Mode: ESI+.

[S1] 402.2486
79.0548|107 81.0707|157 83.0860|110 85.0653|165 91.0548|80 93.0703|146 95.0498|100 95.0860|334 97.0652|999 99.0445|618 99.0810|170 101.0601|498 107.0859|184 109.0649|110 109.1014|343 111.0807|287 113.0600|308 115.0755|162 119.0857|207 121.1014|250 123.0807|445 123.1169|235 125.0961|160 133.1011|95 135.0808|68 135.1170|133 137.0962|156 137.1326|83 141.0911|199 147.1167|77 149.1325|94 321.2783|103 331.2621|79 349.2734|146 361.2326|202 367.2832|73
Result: Ion formula probably C20H36NO7+. Estimated probability 0.76. Retention 10.0 min.
Peak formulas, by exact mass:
  149.1325 C11H17+
  147.1167 C11H15+
  141.0911 C8H13O2+
  137.1326 C10H17+
  135.1170 C10H15+
  135.0808 C9H11O+
  133.1011 C10H13+
  125.0961 C8H13O+
  123.1169 C9H15+
  119.0857 C9H11+
  115.0755 C6H11O2+
  113.0600 C6H9O2+
  111.0807 C7H11O+
  109.1014 C8H13+
  109.0649 C7H9O+
  107.0859 C8H11+
  101.0601 C5H9O2+
  99.0810 C6H11O+
  99.0445 C5H7O2+
  97.0652 C6H9O+
  95.0860 C7H11+
  95.0498 C6H7O+
  93.0703 C7H9+
  91.0548 C7H7+
  85.0653 C5H9O+
  83.0860 C6H11+
  81.0707 C6H9+
  79.0548 C6H7+

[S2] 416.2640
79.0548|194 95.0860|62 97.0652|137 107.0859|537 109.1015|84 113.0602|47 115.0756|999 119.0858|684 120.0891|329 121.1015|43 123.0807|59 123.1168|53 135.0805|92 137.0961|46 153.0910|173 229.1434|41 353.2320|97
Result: Ion formula probably C21H38NO7+. This ion alone may not settle the call. Estimated probability 0.81. Retention 10.0 min.
Peak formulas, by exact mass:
  353.2320 C20H33O5+ (loss of CH5NO2)
  229.1434 C12H21O4+
  153.0910 C9H13O2+
  135.0805 C9H11O+
  123.1168 C9H15+
  119.0858 C9H11+
  115.0756 C6H11O2+
  113.0602 C6H9O2+
  109.1015 C8H13+
  107.0859 C8H11+
  97.0652 C6H9O+
  95.0860 C7H11+
  79.0548 C6H7+

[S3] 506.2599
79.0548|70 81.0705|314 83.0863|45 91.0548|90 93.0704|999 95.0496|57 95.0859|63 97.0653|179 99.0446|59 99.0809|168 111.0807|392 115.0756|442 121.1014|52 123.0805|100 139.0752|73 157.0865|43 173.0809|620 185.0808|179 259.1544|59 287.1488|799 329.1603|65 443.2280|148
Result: Ranked ion formulas (unconfirmed): C23H40NO11+ 0.68. The first would be C23H36O11 as [M+NH4]+. Assuming C23H40NO11+: main product ions: 443.2280 C22H35O9+, 329.1603 C16H25O7+, 287.1488 C14H23O6+, 259.1544 C13H23O5+, 185.0808 C9H13O4+, 173.0809 C8H13O4+, 157.0865 C8H13O3+, 139.0752 C8H11O2+, 115.0756 C6H11O2+, 111.0807 C7H11O+, 99.0809 C6H11O+, 99.0446 C5H7O2+, 97.0653 C6H9O+, 95.0859 C7H11+, 95.0496 C6H7O+, 93.0704 C7H9+, 91.0548 C7H7+, 83.0863 C6H11+, 81.0705 C6H9+, 79.0548 C6H7+. Retention 9.9 min.

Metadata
Source given for the study: environmental samples
Mass spectrometer: Q Exactive
Sample: method: positive mode
Project: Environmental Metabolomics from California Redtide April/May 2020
